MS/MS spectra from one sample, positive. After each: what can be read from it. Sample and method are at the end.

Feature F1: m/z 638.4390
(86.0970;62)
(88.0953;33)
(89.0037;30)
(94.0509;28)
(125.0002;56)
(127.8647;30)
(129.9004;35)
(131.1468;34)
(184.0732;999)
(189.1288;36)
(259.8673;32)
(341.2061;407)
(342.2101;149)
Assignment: Tentatively the lipid PC O-24:1;O2 (C32H64NO9P, [M+H]+). tR 6.8 min.
Assigned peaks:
  86.0970 C5H12N+
  125.0002 C2H6O4P+
  184.0732 C5H15NO4P+

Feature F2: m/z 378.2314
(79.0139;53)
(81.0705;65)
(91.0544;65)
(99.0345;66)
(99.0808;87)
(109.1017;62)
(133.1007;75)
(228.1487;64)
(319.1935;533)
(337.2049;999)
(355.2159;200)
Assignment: Tentative formulas, best first: C18H36NO5S+ (score 0.10, explains 60%). Low-mass fragments fit 109.1017 C8H13+, 99.0808 C6H11O+, 91.0544 C7H7+. tR 6.7 min.

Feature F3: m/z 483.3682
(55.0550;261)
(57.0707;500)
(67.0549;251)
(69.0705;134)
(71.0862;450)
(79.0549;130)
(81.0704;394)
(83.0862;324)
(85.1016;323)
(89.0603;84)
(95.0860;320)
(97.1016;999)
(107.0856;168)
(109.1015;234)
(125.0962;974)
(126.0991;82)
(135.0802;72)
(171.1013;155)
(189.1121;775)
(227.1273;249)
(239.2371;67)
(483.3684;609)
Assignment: Tentative formulas, best first: C28H51O6+ (score 0.45, explains 59%). Low-mass fragments fit 171.1013 C9H15O3+, 135.0802 C9H11O+, 125.0962 C8H13O+, 109.1015 C8H13+, 107.0856 C8H11+, 97.1016 C7H13+, 95.0860 C7H11+, 89.0603 C4H9O2+, 85.1016 C6H13+, 81.0704 C6H9+. tR 7.5 min.

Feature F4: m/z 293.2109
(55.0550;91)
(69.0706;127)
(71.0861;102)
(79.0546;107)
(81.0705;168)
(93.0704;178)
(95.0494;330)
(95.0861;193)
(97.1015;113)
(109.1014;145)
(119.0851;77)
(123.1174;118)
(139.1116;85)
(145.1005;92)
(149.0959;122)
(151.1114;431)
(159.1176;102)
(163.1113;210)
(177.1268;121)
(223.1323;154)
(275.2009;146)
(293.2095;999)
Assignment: Precursor loses H2O to 275.2009. Low-mass fragments fit 159.1176 C12H15+, 149.0959 C10H13O+, 139.1116 C9H15O+, 123.1174 C9H15+, 109.1014 C8H13+, 97.1015 C7H13+, 95.0861 C7H11+, 95.0494 C6H7O+, 93.0704 C7H9+, 79.0546 C6H7+. tR 7.8 min.

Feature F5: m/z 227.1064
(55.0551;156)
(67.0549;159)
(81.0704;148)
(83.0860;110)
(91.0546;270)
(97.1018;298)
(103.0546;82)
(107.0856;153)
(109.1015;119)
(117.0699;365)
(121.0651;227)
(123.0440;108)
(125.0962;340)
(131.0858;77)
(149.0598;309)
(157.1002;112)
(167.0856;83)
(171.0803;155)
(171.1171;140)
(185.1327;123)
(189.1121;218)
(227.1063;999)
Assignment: Ion C15H15O2+, likely [M+H]+ of C15H14O2; structure open. tR 6.6 min.
Ranked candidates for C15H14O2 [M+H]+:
  Pinosylvin methyl ether, COc1cc(O)cc(C=Cc2ccccc2)c1: 0.37
  2-methyl-2-phenyl-3H-1-benzofuran-5-ol, CC1(c2ccccc2)Cc2cc(O)ccc2O1: 0.04
  4-[(1S)-1-phenylprop-2-enyl]benzene-1,3-diol, C=CC(c1ccccc1)c1ccc(O)cc1O: 0.04
  not listed: 0.55
Assigned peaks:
  55.0551 C4H7+
  67.0549 C5H7+
  81.0704 C6H9+
  91.0546 C7H7+
  103.0546 C8H7+
  107.0856 C8H11+
  117.0699 C9H9+
  121.0651 C8H9O+
  123.0440 C7H7O2+
  131.0858 C10H11+
  149.0598 C9H9O2+
  167.0856 C13H11+
  171.0803 C12H11O+
  171.1171 C13H15+
  227.1063 C15H15O2+ precursor

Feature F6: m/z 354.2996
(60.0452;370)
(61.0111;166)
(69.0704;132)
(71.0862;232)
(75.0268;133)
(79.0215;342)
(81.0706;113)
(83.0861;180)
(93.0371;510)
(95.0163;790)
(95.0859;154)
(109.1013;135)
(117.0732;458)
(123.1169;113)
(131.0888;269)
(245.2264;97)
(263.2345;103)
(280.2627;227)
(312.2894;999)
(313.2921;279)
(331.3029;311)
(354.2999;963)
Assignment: Ion formula C21H40NO3+; adduct and structure open. This scan alone may not settle the call. tR 8.3 min.

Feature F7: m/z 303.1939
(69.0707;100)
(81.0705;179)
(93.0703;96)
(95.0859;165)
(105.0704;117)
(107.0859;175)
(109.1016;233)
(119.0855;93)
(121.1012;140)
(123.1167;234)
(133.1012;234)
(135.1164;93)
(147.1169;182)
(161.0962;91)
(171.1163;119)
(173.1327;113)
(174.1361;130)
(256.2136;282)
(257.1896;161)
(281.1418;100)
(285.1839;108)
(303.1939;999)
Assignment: Precursor loses H2O to 285.1839, CH2O2 to 257.1896. Low-mass fragments fit 173.1327 C13H17+, 147.1169 C11H15+, 133.1012 C10H13+, 123.1167 C9H15+, 121.1012 C9H13+, 119.0855 C9H11+, 109.1016 C8H13+, 107.0859 C8H11+, 105.0704 C8H9+, 95.0859 C7H11+, 93.0703 C7H9+, 81.0705 C6H9+. tR 6.6 min.

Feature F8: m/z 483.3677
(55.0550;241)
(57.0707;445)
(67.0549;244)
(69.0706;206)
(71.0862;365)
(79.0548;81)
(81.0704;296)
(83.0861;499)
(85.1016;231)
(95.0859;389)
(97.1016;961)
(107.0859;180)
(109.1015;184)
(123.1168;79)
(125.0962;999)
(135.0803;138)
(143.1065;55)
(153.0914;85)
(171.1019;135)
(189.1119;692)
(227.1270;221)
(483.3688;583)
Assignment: Tentative formulas, best first: C28H51O6+ (score 0.71, explains 71%). If right, neutral C28H50O6, [M+H]+. Under C28H51O6+: main product ions: 189.1119 C9H17O4+, 171.1019 C9H15O3+, 153.0914 C9H13O2+, 143.1065 C8H15O2+, 135.0803 C9H11O+, 125.0962 C8H13O+, 123.1168 C9H15+, 109.1015 C8H13+, 107.0859 C8H11+, 97.1016 C7H13+, 95.0859 C7H11+, 85.1016 C6H13+, 83.0861 C6H11+, 81.0704 C6H9+, 79.0548 C6H7+, 71.0862 C5H11+, 69.0706 C5H9+, 67.0549 C5H7+, 57.0707 C4H9+, 55.0550 C4H7+. tR 6.7 min.

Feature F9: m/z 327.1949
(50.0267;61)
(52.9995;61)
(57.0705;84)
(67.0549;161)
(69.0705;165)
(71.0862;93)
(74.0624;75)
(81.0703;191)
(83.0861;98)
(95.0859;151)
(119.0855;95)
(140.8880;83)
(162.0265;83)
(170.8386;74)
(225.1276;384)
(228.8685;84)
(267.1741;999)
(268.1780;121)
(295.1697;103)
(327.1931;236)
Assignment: Best ion formula, uncertain: C21H27O3+. tR 6.7 min.
Assigned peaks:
  57.0705 C4H9+
  67.0549 C5H7+
  69.0705 C5H9+
  71.0862 C5H11+
  81.0703 C6H9+
  83.0861 C6H11+
  95.0859 C7H11+
  119.0855 C9H11+
  225.1276 C16H17O+
  267.1741 C19H23O+
  295.1697 C20H23O2+
  327.1931 C21H27O3+ precursor

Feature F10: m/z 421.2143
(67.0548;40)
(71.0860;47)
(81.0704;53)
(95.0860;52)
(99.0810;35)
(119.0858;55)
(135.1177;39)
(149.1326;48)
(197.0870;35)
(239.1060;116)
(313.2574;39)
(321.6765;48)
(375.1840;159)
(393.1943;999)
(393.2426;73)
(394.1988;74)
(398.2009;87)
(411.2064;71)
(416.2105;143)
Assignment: Low-mass fragments fit 119.0858 C9H11+, 95.0860 C7H11+, 81.0704 C6H9+. tR 7.0 min.

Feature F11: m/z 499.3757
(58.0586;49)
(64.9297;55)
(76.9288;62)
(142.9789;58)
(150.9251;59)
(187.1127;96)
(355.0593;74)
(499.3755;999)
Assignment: Best ion formula, uncertain: C30H52NaO4+. tR 6.9 min.

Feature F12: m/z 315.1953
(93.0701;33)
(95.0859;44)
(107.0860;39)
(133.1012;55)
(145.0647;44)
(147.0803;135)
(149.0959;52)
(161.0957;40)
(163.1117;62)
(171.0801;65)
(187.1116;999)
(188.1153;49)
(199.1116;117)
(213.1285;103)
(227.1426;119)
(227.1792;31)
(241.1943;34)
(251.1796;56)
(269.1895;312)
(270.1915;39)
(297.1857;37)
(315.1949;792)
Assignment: Tentatively CC(C)c1ccc2c(c1)C(=O)CC1C(C)(C(=O)O)CCCC21C or a related isomer (C20H26O3, [M+H]+). tR 7.6 min.
Ranked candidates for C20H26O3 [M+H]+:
  CC(C)c1ccc2c(c1)C(=O)CC1C(C)(C(=O)O)CCCC21C: 0.37
  CC(C)c1ccc2c(c1)C(=O)CC1C(C)(OC=O)CCCC21C: 0.08
  12-Oxograndiflorenic acid, C=C1CC23CCC4C(C)(C(=O)O)CCCC4(C)C2=CC(=O)C1C3: 0.06
  CC(C)c1ccc2c(c1)CC(=O)C1C(C)(C(=O)O)CCCC21C: 0.05
  CC(C)c1ccc2c(c1)C(=O)CC1(C)C(C(=O)O)CCCC21C: 0.04
  not listed: 0.40
Assigned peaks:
  95.0859 C7H11+
  133.1012 C10H13+
  145.0647 C10H9O+
  147.0803 C10H11O+
  149.0959 C10H13O+
  161.0957 C11H13O+
  163.1117 C11H15O+
  171.0801 C12H11O+
  187.1116 C13H15O+
  199.1116 C14H15O+
  213.1285 C15H17O+
  227.1426 C16H19O+
  251.1796 C19H23+
  269.1895 C19H25O+
  315.1949 C20H27O3+ precursor

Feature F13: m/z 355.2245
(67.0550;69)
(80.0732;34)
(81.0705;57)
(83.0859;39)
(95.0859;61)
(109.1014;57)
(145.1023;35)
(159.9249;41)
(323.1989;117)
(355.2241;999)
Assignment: Ion C21H32NaO3+, likely [M+Na]+ of C21H32O3; structure open. tR 7.0 min.
Assigned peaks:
  67.0550 C5H7+
  81.0705 C6H9+
  83.0859 C6H11+
  95.0859 C7H11+
  109.1014 C8H13+
  145.1023 C11H13+
  323.1989 C20H28NaO2+
  355.2241 C21H32NaO3+ precursor

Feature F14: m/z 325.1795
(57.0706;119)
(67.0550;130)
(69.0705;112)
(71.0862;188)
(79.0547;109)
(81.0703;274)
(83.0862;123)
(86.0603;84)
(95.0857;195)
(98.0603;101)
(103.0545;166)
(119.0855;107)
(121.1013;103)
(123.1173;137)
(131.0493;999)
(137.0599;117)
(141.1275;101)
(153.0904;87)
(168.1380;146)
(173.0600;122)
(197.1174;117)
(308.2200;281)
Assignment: Low-mass fragments fit 168.1380 C10H18NO+, 141.1275 C9H17O+, 137.0599 C8H9O2+, 123.1173 C9H15+, 121.1013 C9H13+, 119.0855 C9H11+, 103.0545 C8H7+, 98.0603 C5H8NO+, 95.0857 C7H11+, 86.0603 C4H8NO+, 81.0703 C6H9+, 79.0547 C6H7+, 69.0705 C5H9+. tR 7.2 min.

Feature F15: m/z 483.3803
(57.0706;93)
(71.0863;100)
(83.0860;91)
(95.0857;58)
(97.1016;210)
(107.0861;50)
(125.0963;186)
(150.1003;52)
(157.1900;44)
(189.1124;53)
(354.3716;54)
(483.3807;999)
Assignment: Best ion formula, uncertain: C30H52NaO3+. This ion alone may not settle the call. tR 8.3 min.
Assigned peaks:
  57.0706 C4H9+
  71.0863 C5H11+
  83.0860 C6H11+
  95.0857 C7H11+
  97.1016 C7H13+
  107.0861 C8H11+
  125.0963 C8H13O+
  483.3807 C30H52NaO3+ precursor

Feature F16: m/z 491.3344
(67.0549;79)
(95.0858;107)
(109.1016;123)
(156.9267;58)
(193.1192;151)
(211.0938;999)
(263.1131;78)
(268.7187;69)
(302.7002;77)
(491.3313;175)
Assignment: Low-mass fragments fit 109.1016 C8H13+, 95.0858 C7H11+. tR 7.7 min.

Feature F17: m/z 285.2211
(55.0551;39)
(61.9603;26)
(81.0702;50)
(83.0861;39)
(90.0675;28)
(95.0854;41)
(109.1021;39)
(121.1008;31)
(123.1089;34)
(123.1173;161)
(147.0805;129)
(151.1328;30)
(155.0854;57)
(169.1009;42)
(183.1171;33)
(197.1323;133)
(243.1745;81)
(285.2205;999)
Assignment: Ion C20H29O+, likely [M+H]+ of C20H28O; structure open. Likely class: Prenol lipids. tR 7.8 min.
Ranked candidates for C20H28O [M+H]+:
  7-Dehydroabietanone, CC(C)c1ccc2c(c1)C(=O)CC1C(C)(C)CCCC21C: 0.49
  not listed: 0.51
Assigned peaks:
  55.0551 C4H7+
  81.0702 C6H9+
  83.0861 C6H11+
  95.0854 C7H11+
  109.1021 C8H13+
  121.1008 C9H13+
  123.1173 C9H15+
  147.0805 C10H11O+
  155.0854 C12H11+
  169.1009 C13H13+
  183.1171 C14H15+
  197.1323 C15H17+
  243.1745 C17H23O+
  285.2205 C20H29O+ precursor

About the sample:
Instrument: Q Exactive
Sample: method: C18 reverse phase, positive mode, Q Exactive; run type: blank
Project: ONR Primary - Stool and Plasma
Tags: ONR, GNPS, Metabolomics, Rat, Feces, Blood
